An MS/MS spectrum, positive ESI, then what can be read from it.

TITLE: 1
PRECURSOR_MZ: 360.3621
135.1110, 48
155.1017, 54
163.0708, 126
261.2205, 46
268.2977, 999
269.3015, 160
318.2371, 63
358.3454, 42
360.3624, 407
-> Tentatively Cetalkonium, CCCCCCCCCCCCCCCC[N+](C)(C)Cc1ccccc1 or a related isomer (C25H46N, [M]+). Class: Benzene and substituted derivatives. Observed at 9.5 min.
Candidates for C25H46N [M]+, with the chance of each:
  Cetalkonium, CCCCCCCCCCCCCCCC[N+](C)(C)Cc1ccccc1 0.56
  not listed 0.44
Annotated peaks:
  268.2977 C18H38N+ loss of C7H8
  360.3624 C25H46N+ precursor

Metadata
Organism or sample type: Aspergillus niger
MS platform: impact II
Study design: Aspergillus niger ATCC 1015 was grown in three different media (YPD, AF6 and EG:JM) to compare its metabolite profiles.
Strain: ATCC 1015
Medium: EG:JM
Project: Aspergillus niger ATCC 1015 in different media
Tags: Aspergillus niger ATCC 1015, Aspergillus
MassIVE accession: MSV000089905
